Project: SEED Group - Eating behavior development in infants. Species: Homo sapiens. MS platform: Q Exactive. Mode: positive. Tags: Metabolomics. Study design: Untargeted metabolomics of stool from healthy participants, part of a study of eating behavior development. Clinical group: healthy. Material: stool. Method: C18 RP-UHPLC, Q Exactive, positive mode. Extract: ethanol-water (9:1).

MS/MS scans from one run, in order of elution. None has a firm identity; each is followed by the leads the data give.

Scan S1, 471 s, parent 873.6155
big peaks, above 25% of base peak	283.2628 [C18H35O2+]	89.0598 [C4H9O2+]
mid-size peaks, 5-25%	133.0860	284.2659	87.0441 [C4H7O2+]
small peaks, below 5%	95.0856 [C7H11+]
[M+H]+ of C44H88O16; a weak lead is CCCCCCCCCCCCCCCC(=O)OCCOCCOCCOCCOCCOCCOCCOCCOCCOCCOCCOCCOCCOCCO or something close to it.
Ranked candidates for C44H88O16 [M+H]+: CCCCCCCCCCCCCCCC(=O)OCCOCCOCCOCCOCCOCCOCCOCCOCCOCCOCCOCCOCCOCCO 61% | something else 39%

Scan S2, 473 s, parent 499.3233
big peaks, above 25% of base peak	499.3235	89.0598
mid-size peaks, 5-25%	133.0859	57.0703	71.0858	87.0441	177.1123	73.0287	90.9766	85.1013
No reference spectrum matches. Candidate ion formulas, none certain: C25H48NaO8+ (score 0.19, explains 84%). Small ions: 89.0598 C4H9O2+, 87.0441 C4H7O2+, 85.1013 C6H13+, 73.0287 C3H5O2+, 71.0858 C5H11+, 57.0703 C4H9+.

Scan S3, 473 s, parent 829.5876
big peaks, above 25% of base peak	283.2627 [C18H35O2+]	89.0597 [C4H9O2+]
mid-size peaks, 5-25%	133.0859	59.0496 [C3H7O+]	87.0441 [C4H7O2+]	284.2660
small peaks, below 5%	255.2322 [C16H31O2+]	57.0704 [C4H9+]	81.0701 [C6H9+]	71.0857 [C5H11+]
[M+H]+ of C42H84O15; a weak lead is CCCCCCCCCCCCCCCC(=O)OCCOCCOCCOCCOCCOCCOCCOCCOCCOCCOCCOCCOCCO or something close to it.
Ranked candidates for C42H84O15 [M+H]+: CCCCCCCCCCCCCCCC(=O)OCCOCCOCCOCCOCCOCCOCCOCCOCCOCCOCCOCCOCCO 63% | something else 37%

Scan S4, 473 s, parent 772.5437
big peaks, above 25% of base peak	283.2628 [C18H35O2+]
mid-size peaks, 5-25%	89.0598 [C4H9O2+]	103.0390 [C4H7O3+]	133.0860	87.0441 [C4H7O2+]	284.2661
[M+NH4]+ of C38H74O14; probably CCCCCCCCCCCCCCCC(=O)OCCOCCOCCOCCOCCOCCOCCOCCOCCOCCOCC(=O)O or a near isomer. Likely class: Carboxylic acids and derivatives.
Ranked candidates for C38H74O14 [M+NH4]+: CCCCCCCCCCCCCCCC(=O)OCCOCCOCCOCCOCCOCCOCCOCCOCCOCCOCC(=O)O 71% | something else 29%

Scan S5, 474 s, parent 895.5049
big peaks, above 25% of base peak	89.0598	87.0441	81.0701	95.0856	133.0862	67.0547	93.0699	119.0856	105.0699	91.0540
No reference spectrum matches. No formula scored well. Small ions: 119.0856 C9H11+, 105.0699 C8H9+, 95.0856 C7H11+, 93.0699 C7H9+, 91.0540 C7H7+, 89.0598 C4H9O2+, 87.0441 C4H7O2+, 81.0701 C6H9+, 67.0547 C5H7+.

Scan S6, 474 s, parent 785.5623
big peaks, above 25% of base peak	283.2628 [C18H35O2+]
mid-size peaks, 5-25%	89.0598 [C4H9O2+]	133.0860	284.2661
small peaks, below 5%	87.0442 [C4H7O2+]
[M+H]+ of C40H80O14; probably CCCCCCCCCCCCCCCC(=O)OCCOCCOCCOCCOCCOCCOCCOCCOCCOCCOCCOCCO or a near isomer.
Ranked candidates for C40H80O14 [M+H]+: CCCCCCCCCCCCCCCC(=O)OCCOCCOCCOCCOCCOCCOCCOCCOCCOCCOCCOCCO 72% | something else 28%

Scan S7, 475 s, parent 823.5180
big peaks, above 25% of base peak	89.0598 [C4H9O2+]	133.0862	87.0442 [C4H7O2+]	81.0699 [C6H9+]	93.0698 [C7H9+]
mid-size peaks, 5-25%	95.0857 [C7H11+]	57.0704 [C4H9+]	91.0544 [C7H7+]	71.0860 [C5H11+]	67.0547 [C5H7+]
[M+K]+ of C40H80O14; a weak lead is CCCCCCCCCCCCCCCC(=O)OCCOCCOCCOCCOCCOCCOCCOCCOCCOCCOCCOCCO or something close to it. This ion alone may not settle the call.

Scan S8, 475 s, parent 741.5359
big peaks, above 25% of base peak	283.2628 [C18H35O2+]
mid-size peaks, 5-25%	89.0598 [C4H9O2+]	133.0860	284.2661
[M+H]+ of C38H76O13; probably CCCCCCCCCCCCCCCC(=O)OCCOCCOCCOCCOCCOCCOCCOCCOCCOCCOCCO or a near isomer.
Ranked candidates for C38H76O13 [M+H]+: CCCCCCCCCCCCCCCC(=O)OCCOCCOCCOCCOCCOCCOCCOCCOCCOCCOCCO 74% | something else 26%

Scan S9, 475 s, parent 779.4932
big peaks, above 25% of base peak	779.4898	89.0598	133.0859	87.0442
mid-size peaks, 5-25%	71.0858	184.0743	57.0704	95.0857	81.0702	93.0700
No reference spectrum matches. No formula scored well. Small ions: 95.0857 C7H11+, 93.0700 C7H9+, 89.0598 C4H9O2+, 87.0442 C4H7O2+, 81.0702 C6H9+, 71.0858 C5H11+, 57.0704 C4H9+.

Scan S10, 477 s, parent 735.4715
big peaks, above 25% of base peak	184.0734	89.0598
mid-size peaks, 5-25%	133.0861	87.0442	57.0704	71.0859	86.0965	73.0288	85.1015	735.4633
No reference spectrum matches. No formula scored well. Small ions: 89.0598 C4H9O2+, 87.0442 C4H7O2+, 86.0965 C5H12N+, 85.1015 C6H13+, 73.0288 C3H5O2+, 71.0859 C5H11+, 57.0704 C4H9+.

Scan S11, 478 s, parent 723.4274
big peaks, above 25% of base peak	89.0598 [C4H9O2+]	81.0700 [C6H9+]	95.0856 [C7H11+]	133.0861	255.2319 [C16H31O2+]	723.4297 [C39H63O12+ precursor]	87.0443 [C4H7O2+]	93.0699 [C7H9+]	121.1013 [C9H13+]	109.1012 [C8H13+]
Best ion formula, uncertain: C39H63O12+. A better scan would help confirm this.

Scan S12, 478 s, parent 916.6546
big peaks, above 25% of base peak	309.2784 [C20H37O2+]	89.0598 [C4H9O2+]	133.0860
mid-size peaks, 5-25%	87.0442 [C4H7O2+]	310.2820	95.0856 [C7H11+]	81.0701 [C6H9+]	67.0547 [C5H7+]	177.1122 [C8H17O4+]	119.0860 [C9H11+]
[M+NH4]+ of C46H90O16; probably CCCCCCCCC=CCCCCCCCC(=O)OCCOCCOCCOCCOCCOCCOCCOCCOCCOCCOCCOCCOCCOCCO or a near isomer.
Ranked candidates for C46H90O16 [M+NH4]+: CCCCCCCCC=CCCCCCCCC(=O)OCCOCCOCCOCCOCCOCCOCCOCCOCCOCCOCCOCCOCCOCCO 72% | something else 28%

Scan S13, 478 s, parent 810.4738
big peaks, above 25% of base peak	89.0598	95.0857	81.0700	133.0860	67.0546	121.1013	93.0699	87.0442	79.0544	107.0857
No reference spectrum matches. No formula scored well. Small ions: 121.1013 C9H13+, 107.0857 C8H11+, 95.0857 C7H11+, 93.0699 C7H9+, 89.0598 C4H9O2+, 87.0442 C4H7O2+, 81.0700 C6H9+, 79.0544 C6H7+, 67.0546 C5H7+.

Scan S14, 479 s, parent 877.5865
big peaks, above 25% of base peak	89.0598 [C4H9O2+]	877.5869 [C44H86NaO15+ precursor]	133.0860	87.0442 [C4H7O2+]
mid-size peaks, 5-25%	71.0858 [C5H11+]	79.0543 [C6H7+]	95.0856 [C7H11+]	81.0700 [C6H9+]	57.0704 [C4H9+]	93.0699 [C7H9+]
Best ion formula, uncertain: C44H86NaO15+. This ion alone may not settle the call.

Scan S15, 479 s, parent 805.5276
big peaks, above 25% of base peak	89.0598 [C4H9O2+]	133.0859	87.0442 [C4H7O2+]	805.5256 [C40H78NaO14+ precursor]	81.0701 [C6H9+]	95.0857 [C7H11+]	67.0547 [C5H7+]	121.1014 [C9H13+]
mid-size peaks, 5-25%	91.0543 [C7H7+]	71.0859 [C5H11+]
Likely formula C40H78O14 ([M+Na]+, ion C40H78NaO14+). This ion alone may not settle the call.
